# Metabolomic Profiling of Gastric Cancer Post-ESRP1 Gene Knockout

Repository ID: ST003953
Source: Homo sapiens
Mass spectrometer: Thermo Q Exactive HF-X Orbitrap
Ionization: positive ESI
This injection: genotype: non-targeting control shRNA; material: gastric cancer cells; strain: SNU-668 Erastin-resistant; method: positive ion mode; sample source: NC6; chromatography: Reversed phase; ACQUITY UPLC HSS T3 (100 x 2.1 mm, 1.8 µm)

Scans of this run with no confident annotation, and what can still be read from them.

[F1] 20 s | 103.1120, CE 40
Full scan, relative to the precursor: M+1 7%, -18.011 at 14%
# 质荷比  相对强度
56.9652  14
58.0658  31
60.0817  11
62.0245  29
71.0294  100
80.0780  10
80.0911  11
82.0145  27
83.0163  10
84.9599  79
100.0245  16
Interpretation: Best ion formula, uncertain: C6H15O+. This ion alone may not settle the call. Much of the strong signal is not assigned to this ion.

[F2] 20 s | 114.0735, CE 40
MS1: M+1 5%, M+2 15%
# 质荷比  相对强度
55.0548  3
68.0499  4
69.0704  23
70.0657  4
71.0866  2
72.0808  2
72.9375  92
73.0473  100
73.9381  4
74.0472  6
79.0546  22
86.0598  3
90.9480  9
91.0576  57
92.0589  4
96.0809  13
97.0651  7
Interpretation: No confident match or formula.

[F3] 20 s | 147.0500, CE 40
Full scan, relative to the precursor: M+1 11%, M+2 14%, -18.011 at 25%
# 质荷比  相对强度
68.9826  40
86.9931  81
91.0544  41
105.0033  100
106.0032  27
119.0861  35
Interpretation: Probably not a sample metabolite as such: magnesium adduct ion, MgC4H11O4+.

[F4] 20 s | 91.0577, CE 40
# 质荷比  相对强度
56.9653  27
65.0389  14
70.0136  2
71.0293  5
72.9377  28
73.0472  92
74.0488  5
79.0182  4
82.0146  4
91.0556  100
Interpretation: Likely siloxane background ion. The spectrum may be mixed.

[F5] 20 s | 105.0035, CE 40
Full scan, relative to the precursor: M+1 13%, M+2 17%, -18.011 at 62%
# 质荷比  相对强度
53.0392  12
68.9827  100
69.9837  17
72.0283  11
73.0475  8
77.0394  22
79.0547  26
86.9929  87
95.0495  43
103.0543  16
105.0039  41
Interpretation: Precursor loses H2O to 86.9929, 2 H2O to 68.9827.

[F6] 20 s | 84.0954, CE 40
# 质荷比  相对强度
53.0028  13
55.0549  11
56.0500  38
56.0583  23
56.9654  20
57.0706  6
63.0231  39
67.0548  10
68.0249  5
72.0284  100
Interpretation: No confident match or formula. The spectrum may be mixed.

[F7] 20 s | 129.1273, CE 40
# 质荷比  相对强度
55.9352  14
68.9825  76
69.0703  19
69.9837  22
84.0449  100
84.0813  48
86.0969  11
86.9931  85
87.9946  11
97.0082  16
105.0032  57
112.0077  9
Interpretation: By mass alone: 86.0969 C5H12N+, 84.0813 C5H10N+, 69.0703 C5H9+. Possible markers: 84.0813 (lysine or pipecolate immonium). The spectrum may be mixed.

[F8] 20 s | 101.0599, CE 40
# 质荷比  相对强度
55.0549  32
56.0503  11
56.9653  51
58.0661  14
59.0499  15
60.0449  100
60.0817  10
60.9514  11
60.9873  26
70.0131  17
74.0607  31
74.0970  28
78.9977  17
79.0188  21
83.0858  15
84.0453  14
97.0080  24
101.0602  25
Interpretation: Best ion formula, uncertain: C5H9O2+. This spectrum alone may not be enough to confirm it. Much of the strong signal is not assigned to this ion. The spectrum may be mixed.

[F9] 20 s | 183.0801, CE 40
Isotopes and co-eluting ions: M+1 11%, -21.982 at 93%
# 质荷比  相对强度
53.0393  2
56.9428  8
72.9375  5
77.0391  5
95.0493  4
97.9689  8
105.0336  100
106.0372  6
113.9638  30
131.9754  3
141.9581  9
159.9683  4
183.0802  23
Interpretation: [M+H]+ of C13H10O; a weak lead is Benzophenone, O=C(c1ccccc1)c1ccccc1 or something close to it. Class: Benzene and substituted derivatives.
Possible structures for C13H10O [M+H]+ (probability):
- Benzophenone, O=C(c1ccccc1)c1ccccc1, p=0.48
- not listed, p=0.52
Peak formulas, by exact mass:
- 183.0802 C13H11O+ (precursor)
- 105.0336 C7H5O+ (C6H6 lost)
- 77.0391 C6H5+

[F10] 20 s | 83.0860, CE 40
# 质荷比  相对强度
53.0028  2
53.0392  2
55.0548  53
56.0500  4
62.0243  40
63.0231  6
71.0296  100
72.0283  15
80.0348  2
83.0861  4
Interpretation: Precursor loses C2H4 to 55.0548. By mass alone: 55.0548 C4H7+. The spectrum may be mixed.

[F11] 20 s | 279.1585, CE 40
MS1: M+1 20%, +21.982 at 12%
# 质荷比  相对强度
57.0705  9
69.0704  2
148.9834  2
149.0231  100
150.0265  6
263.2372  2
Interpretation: C16H23O4+; most likely C16H22O4 as [M+H]+. No structure assigned. Class: Benzene and substituted derivatives.
Possible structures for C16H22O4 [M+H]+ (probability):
- Dibutyl phthalate, CCCCOC(=O)c1ccccc1C(=O)OCCCC, p=0.30
- Diisobutyl phthalate, CC(C)COC(=O)c1ccccc1C(=O)OCC(C)C, p=0.08
- not listed, p=0.62
Peak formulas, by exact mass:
- 149.0231 C8H5O3+
- 57.0705 C4H9+

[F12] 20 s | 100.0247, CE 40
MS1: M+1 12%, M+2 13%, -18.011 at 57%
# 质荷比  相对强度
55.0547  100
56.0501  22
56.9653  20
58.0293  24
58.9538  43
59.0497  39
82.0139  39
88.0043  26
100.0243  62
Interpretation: Precursor loses H2O to 82.0139.

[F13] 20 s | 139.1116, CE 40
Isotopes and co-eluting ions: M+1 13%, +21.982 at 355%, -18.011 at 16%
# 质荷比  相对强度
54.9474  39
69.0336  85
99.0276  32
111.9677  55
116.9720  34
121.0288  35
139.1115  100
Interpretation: The ion is C9H15O+. Much of the strong signal is not assigned to this ion.

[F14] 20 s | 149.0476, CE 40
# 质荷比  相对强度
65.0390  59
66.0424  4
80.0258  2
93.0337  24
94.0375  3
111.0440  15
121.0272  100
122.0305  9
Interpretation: By mass alone: 93.0337 C6H5O+. The spectrum may be mixed.

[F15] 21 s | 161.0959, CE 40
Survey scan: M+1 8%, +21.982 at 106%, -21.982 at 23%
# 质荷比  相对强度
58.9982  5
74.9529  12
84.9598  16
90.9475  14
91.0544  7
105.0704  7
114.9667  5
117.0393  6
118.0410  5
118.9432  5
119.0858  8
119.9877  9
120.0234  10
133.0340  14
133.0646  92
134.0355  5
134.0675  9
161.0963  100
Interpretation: C11H13O+; most likely C11H12O as [M+H]+. No structure assigned.
Possible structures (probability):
- Ethyl 3-phenylpropionate, CCOC(=O)CCc1ccccc1 as [M+H-H2O]+, p=0.07
- 1-(4-prop-2-enylphenyl)ethanone, C=CCc1ccc(C(C)=O)cc1 as [M+H]+, p=0.04
- not listed, p=0.89
Peak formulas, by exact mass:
- 161.0963 C11H13O+ (precursor)
- 133.0646 C9H9O+ (C2H4 lost)
- 119.0858 C9H11+ (C2H2O lost)
- 105.0704 C8H9+ (C3H4O lost)
- 91.0544 C7H7+ (C4H6O lost)

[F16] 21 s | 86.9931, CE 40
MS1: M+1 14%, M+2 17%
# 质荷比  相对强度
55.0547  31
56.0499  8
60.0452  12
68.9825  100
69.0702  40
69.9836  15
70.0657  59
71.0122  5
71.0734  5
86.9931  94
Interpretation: Precursor loses H2O to 68.9825.

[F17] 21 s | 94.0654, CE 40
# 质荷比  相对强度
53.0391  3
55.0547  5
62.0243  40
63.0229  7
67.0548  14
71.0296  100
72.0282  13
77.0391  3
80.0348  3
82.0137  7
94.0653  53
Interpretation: By mass alone: 67.0548 C5H7+, 63.0229 C5H3+. The spectrum may be mixed.

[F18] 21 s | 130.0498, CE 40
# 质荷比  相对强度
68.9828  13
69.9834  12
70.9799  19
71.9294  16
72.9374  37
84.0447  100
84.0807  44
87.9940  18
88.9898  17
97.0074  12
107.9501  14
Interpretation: C5H8NO3+; most likely C5H7NO3 as [M+H]+. No structure assigned. The spectrum may be mixed.

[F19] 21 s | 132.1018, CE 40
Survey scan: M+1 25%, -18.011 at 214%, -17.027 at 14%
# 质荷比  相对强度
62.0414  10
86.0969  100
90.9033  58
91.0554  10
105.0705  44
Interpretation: Precursor loses CH2O2 to 86.0969. By mass alone: 86.0969 C5H12N+. Possible markers: 86.0969 (leucine or isoleucine immonium).

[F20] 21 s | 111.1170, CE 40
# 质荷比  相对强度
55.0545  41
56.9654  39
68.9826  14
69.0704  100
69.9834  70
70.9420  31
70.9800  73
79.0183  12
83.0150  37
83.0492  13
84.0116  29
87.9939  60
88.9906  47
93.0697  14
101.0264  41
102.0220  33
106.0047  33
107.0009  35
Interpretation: The ion is C8H15+. Possibly formed in the source. Much of the strong signal is not assigned to this ion. The spectrum may be mixed.

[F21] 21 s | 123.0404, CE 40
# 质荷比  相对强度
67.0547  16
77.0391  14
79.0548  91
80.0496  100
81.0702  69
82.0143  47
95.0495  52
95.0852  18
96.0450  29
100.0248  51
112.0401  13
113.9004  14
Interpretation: By mass alone: 67.0547 C5H7+. The spectrum may be mixed.

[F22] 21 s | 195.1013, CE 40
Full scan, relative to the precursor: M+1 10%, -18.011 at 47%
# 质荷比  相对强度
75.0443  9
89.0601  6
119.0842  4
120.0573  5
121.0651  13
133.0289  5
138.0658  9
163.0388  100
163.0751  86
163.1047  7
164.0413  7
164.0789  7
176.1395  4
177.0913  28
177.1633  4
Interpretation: C11H15O3+; most likely C11H14O3 as [M+H]+. No structure assigned.
Possible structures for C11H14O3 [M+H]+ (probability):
- 3,3-dimethoxy-1-phenylpropan-1-one, COC(CC(=O)c1ccccc1)OC, p=0.11
- 1-[3-(dimethoxymethyl)phenyl]ethanone, COC(OC)c1cccc(C(C)=O)c1, p=0.05
- 1-[4-(dimethoxymethyl)phenyl]ethanone, COC(OC)c1ccc(C(C)=O)cc1, p=0.03
- not listed, p=0.81
Peak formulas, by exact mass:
- 177.0913 C11H13O2+ (H2O lost)
- 163.0751 C10H11O2+ (CH4O lost)
- 133.0289 C8H5O2+ (C3H10O lost)
- 121.0651 C8H9O+ (C3H6O2 lost)
- 75.0443 C3H7O2+

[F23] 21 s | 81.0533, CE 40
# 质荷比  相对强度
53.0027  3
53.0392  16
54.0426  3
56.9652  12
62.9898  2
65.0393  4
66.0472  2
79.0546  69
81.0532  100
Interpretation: No annotation. The spectrum may be mixed.

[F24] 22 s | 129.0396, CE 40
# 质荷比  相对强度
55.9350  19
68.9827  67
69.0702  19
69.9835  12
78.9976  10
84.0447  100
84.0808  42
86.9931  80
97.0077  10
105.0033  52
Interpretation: Probably not a sample metabolite as such: magnesium adduct ion, MgC4H9O3+. The spectrum may be mixed.

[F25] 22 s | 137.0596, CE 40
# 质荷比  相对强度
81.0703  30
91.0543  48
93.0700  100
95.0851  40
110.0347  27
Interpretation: C8H9O2+; most likely C8H8O2 as [M+H]+. No structure assigned. The spectrum may be mixed.
Possible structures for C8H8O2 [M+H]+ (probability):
- 4,7-dihydro-3H-2-benzofuran-1-one, O=C1OCC2=C1CC=CC2, p=0.23
- 5-methylidene-4,6-dihydro-1H-cyclopenta[c]furan-3-one, C=C1CC2=C(C1)C(=O)OC2, p=0.11
- Benzyl formate, O=COCc1ccccc1, p=0.11
- not listed, p=0.55
Peak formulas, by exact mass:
- 93.0700 C7H9+ (CO2 lost)
- 91.0543 C7H7+ (CH2O2 lost)
- 81.0703 C6H9+ (C2O2 lost)
